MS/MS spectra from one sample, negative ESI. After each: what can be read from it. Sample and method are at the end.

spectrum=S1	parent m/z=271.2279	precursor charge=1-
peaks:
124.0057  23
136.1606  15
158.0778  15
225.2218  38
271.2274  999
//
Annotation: Ion formula C16H31O3-; adduct and structure open. Eluted at 140 s. Energy setting: 25.

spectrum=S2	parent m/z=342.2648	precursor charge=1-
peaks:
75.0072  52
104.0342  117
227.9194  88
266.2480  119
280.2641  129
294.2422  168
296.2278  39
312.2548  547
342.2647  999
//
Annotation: Likely Ser-C16:0, CCCCCCCCCCCCCCCC(=O)NC(CO)C(=O)O or a close isomer (C19H37NO4, [M-H]-). Class: Carboxylic acids and derivatives. (p = 0.77). Eluted at 142 s. Energy setting: 25.
Ranked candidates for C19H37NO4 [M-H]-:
- 0.77 Ser-C16:0, CCCCCCCCCCCCCCCC(=O)NC(CO)C(=O)O
- 0.23 none of these
Fragment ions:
- 266.2480: C17H32NO- loss of C2H4O3
- 280.2641: C18H34NO- loss of CH2O3
- 312.2548: C18H34NO3- loss of CH2O
- 342.2647: precursor

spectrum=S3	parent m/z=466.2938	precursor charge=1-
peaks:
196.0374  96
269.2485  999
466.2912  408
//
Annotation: Tentatively the lipid LPE 17:0 (C22H46NO7P, [M-H]-). (p = 0.63). Eluted at 143 s. Energy setting: 25.
Fragment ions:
- 196.0374: C5H11NO5P-
- 269.2485: C17H33O2-
- 466.2912: precursor

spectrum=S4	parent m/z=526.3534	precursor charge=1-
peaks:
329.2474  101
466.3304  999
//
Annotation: Tentatively the lipid LPC O-16:0 (C24H52NO6P, [M+HCOO]-). (p = 0.60). Eluted at 143 s. Energy setting: 25.
Fragment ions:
- 329.2474: C22H33O2-
- 466.3304: C23H49NO6P- loss of C2H4O2

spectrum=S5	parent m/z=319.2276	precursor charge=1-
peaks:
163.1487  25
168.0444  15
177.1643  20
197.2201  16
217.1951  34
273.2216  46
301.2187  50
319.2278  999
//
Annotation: Ion formula C20H31O3-; adduct and structure open. (p = 1.00). Eluted at 144 s. Energy setting: 25.
Fragment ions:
- 163.1487: C12H19-
- 177.1643: C13H21-
- 217.1951: C16H25-
- 273.2216: C19H29O- loss of CH2O2
- 319.2278: precursor

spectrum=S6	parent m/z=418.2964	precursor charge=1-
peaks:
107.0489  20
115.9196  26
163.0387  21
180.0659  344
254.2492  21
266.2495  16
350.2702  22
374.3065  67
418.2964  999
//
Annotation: Likely Tyr-C16:0, CCCCCCCCCCCCCCCC(=O)NC(Cc1ccc(O)cc1)C(=O)O or a close isomer (C25H41NO4, [M-H]-). Class: Carboxylic acids and derivatives. (p = 0.83). Eluted at 145 s. Energy setting: 25.
Ranked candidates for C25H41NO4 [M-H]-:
- 0.83 Tyr-C16:0, CCCCCCCCCCCCCCCC(=O)NC(Cc1ccc(O)cc1)C(=O)O
- 0.17 none of these
Fragment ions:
- 180.0659: C9H10NO3-
- 254.2492: C16H32NO-
- 266.2495: C17H32NO-
- 350.2702: C21H36NO3- loss of C4H4O
- 374.3065: C24H40NO2- loss of CO2
- 418.2964: precursor

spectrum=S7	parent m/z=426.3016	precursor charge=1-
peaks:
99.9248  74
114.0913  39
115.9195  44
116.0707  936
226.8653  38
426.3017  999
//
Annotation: Tentatively the lipid FA 18:1 amide of tyrosine (C27H43NO4, [M-H-H2O]-). Another ion of the same compound would help confirm this. (p = 0.56). Eluted at 146 s. Energy setting: 25.
Fragment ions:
- 116.0707: C5H10NO2-
- 426.3017: precursor

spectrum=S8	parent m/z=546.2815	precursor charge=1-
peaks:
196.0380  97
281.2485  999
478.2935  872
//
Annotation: Tentative composition C24H46NNaO9P-. Class: Glycerophospholipids. Another ion of the same compound would help confirm this. (p = 0.86). Eluted at 146 s. Energy setting: 25.
Fragment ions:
- 281.2485: C18H33O2-
- 478.2935: C23H45NO7P- loss of CHNaO2

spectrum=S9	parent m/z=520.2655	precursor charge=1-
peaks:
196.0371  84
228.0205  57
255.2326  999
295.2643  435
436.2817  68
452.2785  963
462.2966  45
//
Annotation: Tentative composition C22H44NNaO9P-. Another ion of the same compound would help confirm this. (p = 0.51). Eluted at 146 s. Energy setting: 25.
Fragment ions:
- 255.2326: C16H31O2-
- 295.2643: C19H35O2-
- 452.2785: C21H43NO7P- loss of CHNaO2

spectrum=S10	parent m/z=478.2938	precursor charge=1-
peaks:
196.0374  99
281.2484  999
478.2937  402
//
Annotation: Tentatively the lipid LPE 18:1 (C23H46NO7P, [M-H]-). (p = 0.56). Eluted at 147 s. Energy setting: 25.
Fragment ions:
- 196.0374: C5H11NO5P-
- 281.2484: C18H33O2-
- 478.2937: precursor

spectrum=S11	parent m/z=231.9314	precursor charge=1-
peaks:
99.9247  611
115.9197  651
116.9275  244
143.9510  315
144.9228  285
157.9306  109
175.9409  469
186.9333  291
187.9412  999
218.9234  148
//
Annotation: Likely inorganic or metal-containing ion. (p = 0.80). Eluted at 147 s. Energy setting: 25.

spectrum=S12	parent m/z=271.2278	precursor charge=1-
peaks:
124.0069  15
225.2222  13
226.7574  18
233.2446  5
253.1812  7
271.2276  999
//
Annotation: Tentative composition C16H31O3-. Eluted at 148 s. Energy setting: 25.

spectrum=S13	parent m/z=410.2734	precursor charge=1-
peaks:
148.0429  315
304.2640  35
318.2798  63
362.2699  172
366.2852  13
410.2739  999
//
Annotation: Likely the lipid FA 18:2 amide of methionine (C23H41NO3S, [M-H]-). (p = 0.72). Eluted at 149 s. Energy setting: 25.
Fragment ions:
- 148.0429: C5H10NO2S-
- 304.2640: C20H34NO-
- 318.2798: C21H36NO- loss of C2H4O2S
- 362.2699: C22H36NO3- loss of CH4S
- 410.2739: precursor

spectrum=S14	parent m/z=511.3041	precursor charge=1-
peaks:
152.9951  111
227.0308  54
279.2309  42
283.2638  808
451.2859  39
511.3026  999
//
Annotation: Tentatively the lipid LPG 18:0 (C24H49O9P, [M-H]-). (p = 0.58). Eluted at 150 s. Energy setting: 25.
Fragment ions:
- 152.9951: C3H6O5P-
- 283.2638: C18H35O2-
- 511.3026: precursor

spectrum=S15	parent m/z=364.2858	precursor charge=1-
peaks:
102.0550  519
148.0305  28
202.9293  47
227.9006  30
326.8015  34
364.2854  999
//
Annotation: Tentatively the lipid FA 18:2 amide of gamma-aminobutyric acid (C22H39NO3, [M-H]-). (p = 0.53). Eluted at 152 s. Energy setting: 25.
Fragment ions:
- 102.0550: C4H8NO2-
- 364.2854: precursor

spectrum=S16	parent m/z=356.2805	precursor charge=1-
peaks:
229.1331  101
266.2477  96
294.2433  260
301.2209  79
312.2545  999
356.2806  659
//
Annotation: Tentatively Thr-C16:0, CCCCCCCCCCCCCCCC(=O)NC(C(=O)O)C(C)O or a related isomer (C20H39NO4, [M-H]-). (p = 0.59). Eluted at 153 s. Energy setting: 25.
Ranked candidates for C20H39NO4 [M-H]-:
- 0.59 Thr-C16:0, CCCCCCCCCCCCCCCC(=O)NC(C(=O)O)C(C)O
- 0.41 none of these
Fragment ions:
- 266.2477: C17H32NO- loss of C3H6O3
- 294.2433: C18H32NO2- loss of C2H6O2
- 312.2545: C18H34NO3- loss of C2H4O
- 356.2806: precursor

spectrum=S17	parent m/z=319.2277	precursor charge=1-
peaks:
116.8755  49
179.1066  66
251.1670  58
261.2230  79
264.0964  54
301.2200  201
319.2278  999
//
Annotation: Ion formula C20H31O3-; adduct and structure open. This scan alone may not settle the call. Eluted at 153 s. Energy setting: 25.

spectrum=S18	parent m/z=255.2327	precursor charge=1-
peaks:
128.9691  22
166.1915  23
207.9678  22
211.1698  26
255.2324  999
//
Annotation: Tentative composition C16H31O2-. Possibly formed in the source. Eluted at 153 s. Energy setting: 25.

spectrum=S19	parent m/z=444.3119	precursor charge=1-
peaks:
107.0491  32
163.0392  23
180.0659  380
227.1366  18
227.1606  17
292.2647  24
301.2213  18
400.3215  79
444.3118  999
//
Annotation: Tentatively the lipid FA 18:1 amide of tyrosine (C27H43NO4, [M-H]-). (p = 0.63). Eluted at 154 s. Energy setting: 25.
Fragment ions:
- 163.0392: C9H7O3-
- 180.0659: C9H10NO3-
- 292.2647: C19H34NO-
- 400.3215: C26H42NO2- loss of CO2
- 444.3118: precursor

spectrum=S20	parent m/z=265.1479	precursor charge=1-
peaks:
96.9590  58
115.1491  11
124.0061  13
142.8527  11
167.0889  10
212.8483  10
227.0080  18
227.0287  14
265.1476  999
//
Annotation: Likely inorganic or metal-containing ion. This scan alone may not settle the call. (p = 0.78). Eluted at 154 s. Energy setting: 25.

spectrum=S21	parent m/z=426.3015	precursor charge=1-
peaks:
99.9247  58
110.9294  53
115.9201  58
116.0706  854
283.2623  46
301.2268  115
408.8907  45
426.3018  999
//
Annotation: Ion formula C27H40NO3-; adduct and structure open. This scan alone may not settle the call. Eluted at 154 s. Energy setting: 25.

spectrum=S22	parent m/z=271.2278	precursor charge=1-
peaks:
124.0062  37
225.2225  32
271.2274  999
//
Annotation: Ion formula C16H31O3-; adduct and structure open. This scan alone may not settle the call. Eluted at 155 s. Energy setting: 25.

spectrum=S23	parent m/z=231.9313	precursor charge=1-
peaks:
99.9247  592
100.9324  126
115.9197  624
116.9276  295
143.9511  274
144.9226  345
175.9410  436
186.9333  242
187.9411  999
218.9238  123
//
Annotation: Likely inorganic or metal-containing ion. (p = 0.80). Eluted at 155 s. Energy setting: 25.

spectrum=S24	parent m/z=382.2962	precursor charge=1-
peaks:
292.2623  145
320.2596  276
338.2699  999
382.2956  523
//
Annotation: Tentatively the lipid FA 18:1 amide of threonine (C22H41NO4, [M-H]-). (p = 0.69). Eluted at 155 s. Energy setting: 25.
Fragment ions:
- 320.2596: C20H34NO2- loss of C2H6O2
- 338.2699: C20H36NO3- loss of C2H4O
- 382.2956: precursor

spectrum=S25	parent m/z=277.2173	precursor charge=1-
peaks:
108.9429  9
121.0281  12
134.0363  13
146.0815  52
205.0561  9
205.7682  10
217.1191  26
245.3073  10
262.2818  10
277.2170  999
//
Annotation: Tentative composition C18H29O2-. This scan alone may not settle the call. Eluted at 155 s. Energy setting: 25.

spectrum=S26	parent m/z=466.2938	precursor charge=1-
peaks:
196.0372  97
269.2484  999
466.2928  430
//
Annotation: Tentatively the lipid LPE 17:0 (C22H46NO7P, [M-H]-). (p = 0.63). Eluted at 156 s. Energy setting: 25.
Fragment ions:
- 196.0372: C5H11NO5P-
- 269.2484: C17H33O2-
- 466.2928: precursor

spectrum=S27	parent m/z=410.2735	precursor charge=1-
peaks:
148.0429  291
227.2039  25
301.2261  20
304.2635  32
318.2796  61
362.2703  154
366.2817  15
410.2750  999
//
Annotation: Likely the lipid FA 18:2 amide of methionine (C23H41NO3S, [M-H]-). (p = 0.72). Eluted at 156 s. Energy setting: 25.
Fragment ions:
- 148.0429: C5H10NO2S-
- 304.2635: C20H34NO-
- 318.2796: C21H36NO- loss of C2H4O2S
- 362.2703: C22H36NO3- loss of CH4S
- 410.2750: precursor

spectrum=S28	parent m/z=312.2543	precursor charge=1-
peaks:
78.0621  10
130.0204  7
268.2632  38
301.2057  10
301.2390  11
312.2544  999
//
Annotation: Ion formula C18H34NO3-; adduct and structure open. Eluted at 158 s. Energy setting: 25.

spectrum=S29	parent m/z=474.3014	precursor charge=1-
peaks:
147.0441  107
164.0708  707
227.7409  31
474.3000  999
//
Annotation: Likely the lipid FA 22:6 amide of phenylalanine (C31H41NO3, [M-H]-). (p = 0.86). Eluted at 158 s. Energy setting: 25.
Fragment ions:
- 147.0441: C9H7O2-
- 164.0708: C9H10NO2-
- 474.3000: precursor

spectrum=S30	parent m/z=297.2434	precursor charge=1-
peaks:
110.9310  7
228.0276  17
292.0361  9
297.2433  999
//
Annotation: Tentative composition C18H33O3-. Possibly formed in the source. Eluted at 160 s. Energy setting: 25.

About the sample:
Acquired on: Thermo Q Exactive Plus Orbitrap
Run type: pooled QC
Method: negative mode, reversed phase C18
Sample: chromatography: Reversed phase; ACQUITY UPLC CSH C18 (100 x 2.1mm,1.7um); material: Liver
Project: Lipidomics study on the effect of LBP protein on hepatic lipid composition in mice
